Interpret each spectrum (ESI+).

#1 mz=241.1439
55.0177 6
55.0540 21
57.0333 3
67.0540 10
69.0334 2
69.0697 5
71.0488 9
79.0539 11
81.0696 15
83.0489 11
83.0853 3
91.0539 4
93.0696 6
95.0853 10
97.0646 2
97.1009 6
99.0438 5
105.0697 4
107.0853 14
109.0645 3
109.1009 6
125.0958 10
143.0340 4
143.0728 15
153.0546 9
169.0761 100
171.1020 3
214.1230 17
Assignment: Ion formula probably C13H21O4+. The call may need more than this one scan. Much of the strong signal is not assigned to this ion. Retention 398 s.

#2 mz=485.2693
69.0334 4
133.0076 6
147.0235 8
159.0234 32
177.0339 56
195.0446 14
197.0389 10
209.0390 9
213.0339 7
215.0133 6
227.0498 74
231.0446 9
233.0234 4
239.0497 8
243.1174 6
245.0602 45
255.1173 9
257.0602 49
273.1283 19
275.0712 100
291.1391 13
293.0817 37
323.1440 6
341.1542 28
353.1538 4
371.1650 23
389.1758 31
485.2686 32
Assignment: Formula candidates: C32H37O4+ (score 0.76, explains 96%). If C32H37O4+: peaks explained: 389.1758 C25H25O4+, 371.1650 C25H23O3+, 341.1542 C24H21O2+, 323.1440 C24H19O+, 293.0817 C18H13O4+, 275.0712 C18H11O3+, 273.1283 C20H17O+, 255.1173 C20H15+, 245.0602 C17H9O2+, 243.1174 C19H15+, 195.0446 C13H7O2+. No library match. Retention 399 s.

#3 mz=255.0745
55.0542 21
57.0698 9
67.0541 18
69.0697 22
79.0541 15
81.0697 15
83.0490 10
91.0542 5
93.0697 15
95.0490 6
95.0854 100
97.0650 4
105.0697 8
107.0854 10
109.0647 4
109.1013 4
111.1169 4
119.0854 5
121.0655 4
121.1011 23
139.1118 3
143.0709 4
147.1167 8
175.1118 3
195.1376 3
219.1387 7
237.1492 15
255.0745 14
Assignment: The ion is C12H12N2NaO3+. Another ion of the same compound would help confirm this. Retention 402 s.

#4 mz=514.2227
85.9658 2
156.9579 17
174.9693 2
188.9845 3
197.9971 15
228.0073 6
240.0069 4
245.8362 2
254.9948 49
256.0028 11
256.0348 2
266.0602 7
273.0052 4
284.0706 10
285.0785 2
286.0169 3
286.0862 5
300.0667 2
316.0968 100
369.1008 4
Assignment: Formula candidates: C23H36N3O8S+ (score 0.25, explains 85%). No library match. Retention 402 s.

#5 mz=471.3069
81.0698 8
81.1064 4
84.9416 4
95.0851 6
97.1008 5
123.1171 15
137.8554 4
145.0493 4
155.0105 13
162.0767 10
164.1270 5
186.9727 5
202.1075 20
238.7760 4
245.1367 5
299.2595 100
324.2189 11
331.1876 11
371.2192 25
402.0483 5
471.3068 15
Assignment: Low-mass fragments fit 123.1171 C9H15+, 95.0851 C7H11+, 81.0698 C6H9+. Formula: undetermined. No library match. Retention 409 s.

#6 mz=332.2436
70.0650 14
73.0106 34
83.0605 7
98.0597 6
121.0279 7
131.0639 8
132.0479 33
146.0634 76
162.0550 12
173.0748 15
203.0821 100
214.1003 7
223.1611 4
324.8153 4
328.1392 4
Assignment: Low-mass fragments fit 98.0597 C5H8NO+, 83.0605 C4H7N2+, 70.0650 C4H8N+. Formula: undetermined. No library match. Retention 409 s.

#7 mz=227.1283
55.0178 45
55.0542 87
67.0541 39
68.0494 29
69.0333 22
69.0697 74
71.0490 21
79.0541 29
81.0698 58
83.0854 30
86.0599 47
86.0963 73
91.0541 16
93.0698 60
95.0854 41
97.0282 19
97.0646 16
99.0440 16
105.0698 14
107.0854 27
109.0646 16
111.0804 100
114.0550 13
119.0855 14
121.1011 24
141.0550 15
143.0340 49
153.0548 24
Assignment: Neutral losses: C5H8O4 to 95.0854, C6H10O4 to 81.0698. Low-mass fragments fit 153.0548 C8H9O3+, 143.0340 C6H7O4+, 141.0550 C7H9O3+, 121.1011 C9H13+, 119.0855 C9H11+, 111.0804 C7H11O+, 109.0646 C7H9O+, 107.0854 C8H11+, 105.0698 C8H9+, 99.0440 C5H7O2+, 97.0646 C6H9O+, 97.0282 C5H5O2+, 95.0854 C7H11+, 93.0698 C7H9+, 91.0541 C7H7+, 86.0963 C5H12N+, 83.0854 C6H11+, 81.0698 C6H9+, 79.0541 C6H7+, 71.0490 C4H7O+, 69.0697 C5H9+, 69.0333 C4H5O+, 68.0494 C4H6N+, 67.0541 C5H7+, 55.0542 C4H7+, 55.0178 C3H3O+. Commonly read as 91.0541 (benzyl or tropylium), 86.0963 (leucine or isoleucine immonium), though other structures fit. Formula: undetermined. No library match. Retention 418 s.

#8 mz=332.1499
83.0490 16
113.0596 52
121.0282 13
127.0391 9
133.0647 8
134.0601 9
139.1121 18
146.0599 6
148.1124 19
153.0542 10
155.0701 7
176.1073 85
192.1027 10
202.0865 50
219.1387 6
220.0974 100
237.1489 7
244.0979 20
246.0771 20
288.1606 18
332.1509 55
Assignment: Ion C18H22NO5+, likely [M+H]+ of C18H21NO5; structure open. Confidence 0.86. Retention 420 s.
Peak formulas, by exact mass: 83.0490 C5H7O+; 113.0596 C6H9O2+; 121.0282 C7H5O2+; 127.0391 C6H7O3+; 133.0647 C9H9O+; 134.0601 C8H8NO+; 139.1121 C9H15O+; 146.0599 C9H8NO+; 148.1124 C10H14N+; 153.0542 C8H9O3+; 155.0701 C8H11O3+; 176.1073 C11H14NO+; 192.1027 C11H14NO2+; 202.0865 C12H12NO2+; 219.1387 C14H19O2+; 220.0974 C12H14NO3+; 332.1509 C18H22NO5+ (precursor)

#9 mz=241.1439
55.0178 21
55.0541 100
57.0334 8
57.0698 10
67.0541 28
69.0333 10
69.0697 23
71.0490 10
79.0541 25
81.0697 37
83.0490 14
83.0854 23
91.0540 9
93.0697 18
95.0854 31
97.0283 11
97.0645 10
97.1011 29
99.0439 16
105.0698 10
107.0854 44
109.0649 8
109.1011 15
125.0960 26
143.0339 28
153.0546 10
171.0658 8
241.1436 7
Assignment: Ion C13H21O4+, likely [M+H]+ of C13H20O4; structure open. Confidence 0.87. Retention 424 s.
Peak formulas, by exact mass: 55.0178 C3H3O+; 55.0541 C4H7+; 57.0334 C3H5O+; 57.0698 C4H9+; 67.0541 C5H7+; 69.0333 C4H5O+; 69.0697 C5H9+; 71.0490 C4H7O+; 79.0541 C6H7+; 81.0697 C6H9+; 83.0490 C5H7O+; 83.0854 C6H11+; 91.0540 C7H7+; 93.0697 C7H9+; 95.0854 C7H11+; 97.0283 C5H5O2+; 97.0645 C6H9O+; 97.1011 C7H13+; 99.0439 C5H7O2+; 105.0698 C8H9+; 107.0854 C8H11+; 109.0649 C7H9O+; 109.1011 C8H13+; 125.0960 C8H13O+; 143.0339 C6H7O4+; 153.0546 C8H9O3+; 171.0658 C8H11O4+; 241.1436 C13H21O4+ (precursor)

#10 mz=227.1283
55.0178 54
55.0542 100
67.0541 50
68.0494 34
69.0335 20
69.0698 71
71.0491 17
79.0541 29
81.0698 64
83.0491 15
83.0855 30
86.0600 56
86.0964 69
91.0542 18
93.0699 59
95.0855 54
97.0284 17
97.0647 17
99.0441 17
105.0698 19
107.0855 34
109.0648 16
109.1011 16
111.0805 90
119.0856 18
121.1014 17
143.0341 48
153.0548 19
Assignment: Neutral losses: C5H8O4 to 95.0855, C6H10O4 to 81.0698. Low-mass fragments fit 153.0548 C8H9O3+, 143.0341 C6H7O4+, 121.1014 C9H13+, 119.0856 C9H11+, 111.0805 C7H11O+, 109.1011 C8H13+, 109.0648 C7H9O+, 107.0855 C8H11+, 105.0698 C8H9+, 99.0441 C5H7O2+, 97.0647 C6H9O+, 97.0284 C5H5O2+, 95.0855 C7H11+, 93.0699 C7H9+, 91.0542 C7H7+, 86.0964 C5H12N+, 83.0855 C6H11+, 83.0491 C5H7O+, 81.0698 C6H9+, 79.0541 C6H7+, 71.0491 C4H7O+, 69.0698 C5H9+, 69.0335 C4H5O+, 68.0494 C4H6N+, 67.0541 C5H7+, 55.0542 C4H7+, 55.0178 C3H3O+. Commonly read as 91.0542 (benzyl or tropylium), 86.0964 (leucine or isoleucine immonium), though other structures fit. Formula: undetermined. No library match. Retention 430 s.

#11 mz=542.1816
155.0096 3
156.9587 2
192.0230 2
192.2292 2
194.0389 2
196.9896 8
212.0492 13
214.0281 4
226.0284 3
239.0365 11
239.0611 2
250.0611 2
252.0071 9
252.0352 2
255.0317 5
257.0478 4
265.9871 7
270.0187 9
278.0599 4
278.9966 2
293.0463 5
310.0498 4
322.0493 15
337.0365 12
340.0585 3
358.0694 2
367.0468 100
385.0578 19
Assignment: Formula candidates: C23H32N3O10S+ (score 0.29, explains 97%). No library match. Retention 431 s.

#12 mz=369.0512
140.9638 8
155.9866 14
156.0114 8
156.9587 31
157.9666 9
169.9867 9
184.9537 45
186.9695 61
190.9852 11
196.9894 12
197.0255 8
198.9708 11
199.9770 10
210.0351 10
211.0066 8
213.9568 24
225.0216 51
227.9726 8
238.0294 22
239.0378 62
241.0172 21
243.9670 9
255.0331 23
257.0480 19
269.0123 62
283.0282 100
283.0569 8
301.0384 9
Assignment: Formula candidates: C13H13N4O7S+ (score 0.12, explains 94%). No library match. Retention 433 s.

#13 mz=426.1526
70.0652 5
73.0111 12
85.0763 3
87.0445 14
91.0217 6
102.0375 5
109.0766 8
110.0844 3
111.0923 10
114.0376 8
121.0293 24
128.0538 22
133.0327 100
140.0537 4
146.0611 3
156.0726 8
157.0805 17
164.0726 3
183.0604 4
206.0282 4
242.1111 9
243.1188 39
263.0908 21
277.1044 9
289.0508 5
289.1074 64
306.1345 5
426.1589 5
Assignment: Ion C19H28N3O4S2+, likely [M+H]+ of C19H27N3O4S2; structure open. Retention 434 s.

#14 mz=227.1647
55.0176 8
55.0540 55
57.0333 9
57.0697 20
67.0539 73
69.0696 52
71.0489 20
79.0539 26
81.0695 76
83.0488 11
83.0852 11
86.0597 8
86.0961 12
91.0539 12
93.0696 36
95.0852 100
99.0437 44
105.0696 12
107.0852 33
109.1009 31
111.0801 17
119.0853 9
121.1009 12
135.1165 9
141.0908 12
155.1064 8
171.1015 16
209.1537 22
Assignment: Neutral losses: H2O to 209.1537, C4H8 to 171.1015. Low-mass fragments fit 171.1015 C9H15O3+, 155.1064 C9H15O2+, 141.0908 C8H13O2+, 135.1165 C10H15+, 121.1009 C9H13+, 111.0801 C7H11O+, 109.1009 C8H13+, 107.0852 C8H11+, 99.0437 C5H7O2+, 95.0852 C7H11+, 93.0696 C7H9+, 83.0852 C6H11+, 83.0488 C5H7O+, 81.0695 C6H9+, 79.0539 C6H7+, 71.0489 C4H7O+, 69.0696 C5H9+, 67.0539 C5H7+, 57.0697 C4H9+, 57.0333 C3H5O+, 55.0540 C4H7+, 55.0176 C3H3O+. Formula: undetermined. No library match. Retention 434 s.

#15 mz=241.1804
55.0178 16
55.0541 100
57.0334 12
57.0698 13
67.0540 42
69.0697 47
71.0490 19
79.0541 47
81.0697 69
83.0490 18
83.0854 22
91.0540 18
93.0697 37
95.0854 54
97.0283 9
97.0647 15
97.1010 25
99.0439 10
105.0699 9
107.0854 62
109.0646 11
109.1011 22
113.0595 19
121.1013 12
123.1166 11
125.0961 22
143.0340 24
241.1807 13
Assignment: Ion C14H25O3+, likely [M+H]+ of C14H24O3; structure open. Confidence 0.87. Retention 434 s.
Peak formulas, by exact mass: 55.0178 C3H3O+; 55.0541 C4H7+; 57.0334 C3H5O+; 57.0698 C4H9+; 67.0540 C5H7+; 69.0697 C5H9+; 71.0490 C4H7O+; 79.0541 C6H7+; 81.0697 C6H9+; 83.0490 C5H7O+; 83.0854 C6H11+; 91.0540 C7H7+; 93.0697 C7H9+; 95.0854 C7H11+; 97.0283 C5H5O2+; 97.0647 C6H9O+; 97.1010 C7H13+; 99.0439 C5H7O2+; 105.0699 C8H9+; 107.0854 C8H11+; 109.0646 C7H9O+; 109.1011 C8H13+; 113.0595 C6H9O2+; 121.1013 C9H13+; 123.1166 C9H15+; 125.0961 C8H13O+; 241.1807 C14H25O3+ (precursor)

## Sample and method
Species: Streptomyces coelicolor
Instrument: Orbitrap ID-X
Method: Orbitrap ID-X LC-MS/MS
Extract: ethyl acetate
Project: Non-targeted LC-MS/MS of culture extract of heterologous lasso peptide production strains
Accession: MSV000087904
